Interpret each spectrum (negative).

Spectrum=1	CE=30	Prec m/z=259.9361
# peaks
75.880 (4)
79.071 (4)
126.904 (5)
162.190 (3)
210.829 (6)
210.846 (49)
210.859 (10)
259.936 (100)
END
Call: Reads as inorganic or metal-containing ion. Estimated probability 0.65. RT 19.1 min.

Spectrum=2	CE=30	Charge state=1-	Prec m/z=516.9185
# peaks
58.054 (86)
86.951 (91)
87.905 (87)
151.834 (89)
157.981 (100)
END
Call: Reads as inorganic or metal-containing ion. Estimated probability 0.65. RT 19.2 min.

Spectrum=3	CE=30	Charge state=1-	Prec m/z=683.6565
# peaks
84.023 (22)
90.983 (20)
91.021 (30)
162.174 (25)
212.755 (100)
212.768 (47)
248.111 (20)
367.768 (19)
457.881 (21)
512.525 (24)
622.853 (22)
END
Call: Reads as inorganic or metal-containing ion. Estimated probability 0.65. RT 19.1 min.

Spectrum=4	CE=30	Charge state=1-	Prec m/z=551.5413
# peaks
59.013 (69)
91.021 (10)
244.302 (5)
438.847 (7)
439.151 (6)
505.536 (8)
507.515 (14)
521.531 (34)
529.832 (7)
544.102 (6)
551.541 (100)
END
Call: Composition C36H71O3-; not identified further. RT 19.1 min.

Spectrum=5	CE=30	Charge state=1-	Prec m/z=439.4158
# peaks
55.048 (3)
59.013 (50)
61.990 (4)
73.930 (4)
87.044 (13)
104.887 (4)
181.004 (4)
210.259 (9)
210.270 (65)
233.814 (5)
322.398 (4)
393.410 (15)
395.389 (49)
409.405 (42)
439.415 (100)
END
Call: Ion formula probably C28H55O3-. This spectrum alone may not be enough to confirm it. RT 19.1 min.

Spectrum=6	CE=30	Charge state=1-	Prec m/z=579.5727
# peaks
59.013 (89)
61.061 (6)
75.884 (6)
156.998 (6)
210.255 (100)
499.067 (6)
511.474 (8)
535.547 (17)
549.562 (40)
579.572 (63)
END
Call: Ion formula probably C38H75O3-. RT 19.1 min.

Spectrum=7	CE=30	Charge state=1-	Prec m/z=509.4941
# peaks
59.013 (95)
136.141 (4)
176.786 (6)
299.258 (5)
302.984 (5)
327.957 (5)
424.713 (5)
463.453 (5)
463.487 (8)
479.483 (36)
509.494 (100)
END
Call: Ion formula probably C33H65O3-. Estimated probability 0.79. RT 19.0 min.
Peak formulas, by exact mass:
- 509.494: C33H65O3- (precursor)
- 479.483: C32H63O2-
- 463.487: C32H63O-
- 299.258: C18H35O3-
- 59.013: C2H3O2-

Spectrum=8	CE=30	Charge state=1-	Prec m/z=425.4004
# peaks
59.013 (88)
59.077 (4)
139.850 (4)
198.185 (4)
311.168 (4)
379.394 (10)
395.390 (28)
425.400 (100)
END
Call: Composition C27H53O3-; not identified further. RT 19.1 min.

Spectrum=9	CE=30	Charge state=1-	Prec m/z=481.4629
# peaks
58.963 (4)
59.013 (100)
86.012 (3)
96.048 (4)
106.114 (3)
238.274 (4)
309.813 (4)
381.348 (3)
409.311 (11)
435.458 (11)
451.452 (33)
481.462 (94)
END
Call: Composition C31H61O3-; not identified further. RT 19.0 min.

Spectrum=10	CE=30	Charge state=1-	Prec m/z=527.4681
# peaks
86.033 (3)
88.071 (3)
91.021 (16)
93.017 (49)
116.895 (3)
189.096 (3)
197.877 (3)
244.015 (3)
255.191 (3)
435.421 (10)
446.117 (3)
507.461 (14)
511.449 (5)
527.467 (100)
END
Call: Composition C32H63O5-; not identified further. This ion alone may not settle the call. RT 19.1 min.

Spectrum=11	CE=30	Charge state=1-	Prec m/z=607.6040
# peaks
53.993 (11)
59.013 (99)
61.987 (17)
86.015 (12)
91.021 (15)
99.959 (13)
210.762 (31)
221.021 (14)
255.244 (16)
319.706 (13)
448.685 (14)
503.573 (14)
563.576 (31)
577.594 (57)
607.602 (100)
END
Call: Ion formula probably C40H79O3-. RT 19.0 min.

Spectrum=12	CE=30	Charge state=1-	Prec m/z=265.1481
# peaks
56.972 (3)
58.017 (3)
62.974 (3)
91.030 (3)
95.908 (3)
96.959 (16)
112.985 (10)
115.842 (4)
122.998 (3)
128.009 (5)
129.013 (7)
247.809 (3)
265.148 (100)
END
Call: Composition C12H25O4S-; not identified further. This scan alone may not settle the call. RT 19.0 min.

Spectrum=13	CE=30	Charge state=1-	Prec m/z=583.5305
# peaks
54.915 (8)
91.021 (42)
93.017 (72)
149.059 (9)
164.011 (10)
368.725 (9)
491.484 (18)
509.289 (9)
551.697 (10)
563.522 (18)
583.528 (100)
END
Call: Ion formula probably C36H71O5-. This ion alone may not settle the call. Much of the strong signal is not assigned to this ion. RT 19.0 min.

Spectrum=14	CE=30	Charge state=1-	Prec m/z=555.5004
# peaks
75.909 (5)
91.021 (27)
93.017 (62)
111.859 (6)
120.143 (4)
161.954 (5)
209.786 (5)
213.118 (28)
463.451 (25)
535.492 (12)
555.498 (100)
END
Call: Ion formula probably C34H67O5-. This ion alone may not settle the call. Much of the strong signal is not assigned to this ion. RT 19.0 min.

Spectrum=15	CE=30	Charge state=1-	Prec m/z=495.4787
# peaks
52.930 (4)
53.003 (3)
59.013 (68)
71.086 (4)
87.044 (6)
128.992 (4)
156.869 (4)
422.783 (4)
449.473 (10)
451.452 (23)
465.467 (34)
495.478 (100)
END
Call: Composition C32H63O3-; not identified further. RT 19.1 min.

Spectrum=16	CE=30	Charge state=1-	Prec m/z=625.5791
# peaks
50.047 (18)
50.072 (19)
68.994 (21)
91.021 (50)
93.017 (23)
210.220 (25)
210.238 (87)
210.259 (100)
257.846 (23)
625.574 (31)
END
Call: Ion formula probably C39H77O5-. This ion alone may not settle the call. Much of the strong signal is not assigned to this ion. RT 19.0 min.

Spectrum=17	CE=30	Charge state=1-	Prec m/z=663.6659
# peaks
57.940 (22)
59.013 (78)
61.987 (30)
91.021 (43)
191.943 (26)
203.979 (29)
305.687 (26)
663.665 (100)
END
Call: Reads as inorganic or metal-containing ion. Estimated probability 0.65. RT 19.0 min.

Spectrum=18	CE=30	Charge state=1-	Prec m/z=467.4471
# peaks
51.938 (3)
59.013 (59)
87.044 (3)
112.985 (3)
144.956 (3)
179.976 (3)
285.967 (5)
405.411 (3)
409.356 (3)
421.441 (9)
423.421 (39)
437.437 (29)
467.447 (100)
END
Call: Composition C30H59O3-; not identified further. Likely class: Fatty Acyls. Estimated probability 0.99. RT 19.0 min.
Peak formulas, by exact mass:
- 467.447: C30H59O3- (precursor)
- 437.437: C29H57O2-
- 423.421: C28H55O2-
- 421.441: C29H57O-
- 405.411: C28H53O-
- 87.044: C4H7O2-

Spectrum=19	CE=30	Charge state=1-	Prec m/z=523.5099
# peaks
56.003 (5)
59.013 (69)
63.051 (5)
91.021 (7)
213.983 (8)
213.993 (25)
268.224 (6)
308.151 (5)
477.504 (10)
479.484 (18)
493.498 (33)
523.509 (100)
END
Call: Composition C34H67O3-; not identified further. RT 19.0 min.

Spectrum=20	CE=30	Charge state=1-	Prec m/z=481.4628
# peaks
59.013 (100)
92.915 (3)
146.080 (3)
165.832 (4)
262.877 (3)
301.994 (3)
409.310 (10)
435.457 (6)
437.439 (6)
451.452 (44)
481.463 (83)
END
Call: Composition C31H61O3-; not identified further. RT 19.1 min.

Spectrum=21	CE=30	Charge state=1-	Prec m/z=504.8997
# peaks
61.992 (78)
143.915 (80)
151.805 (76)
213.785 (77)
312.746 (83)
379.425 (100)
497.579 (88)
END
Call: Reads as inorganic or metal-containing ion. Estimated probability 0.65. RT 19.1 min.

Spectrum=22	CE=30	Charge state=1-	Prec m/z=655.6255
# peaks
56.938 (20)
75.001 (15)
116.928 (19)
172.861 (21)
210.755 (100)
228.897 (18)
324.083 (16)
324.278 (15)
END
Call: Reads as inorganic or metal-containing ion. Estimated probability 0.65. RT 19.1 min.

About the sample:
Mass spectrometer: Thermo Q Exactive HF-X Orbitrap
Study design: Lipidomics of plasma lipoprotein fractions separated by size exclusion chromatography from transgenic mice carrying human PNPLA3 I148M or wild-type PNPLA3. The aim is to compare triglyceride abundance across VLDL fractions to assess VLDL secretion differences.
Method: reversed phase C30, polarity switching
Run type: pooled QC
Sample metadata: chromatography: Reversed phase; Thermo Accucore C30 (150 x 2.1 mm, 2.6 µm); material: Blood (plasma); sec fraction: QC Pool
Study: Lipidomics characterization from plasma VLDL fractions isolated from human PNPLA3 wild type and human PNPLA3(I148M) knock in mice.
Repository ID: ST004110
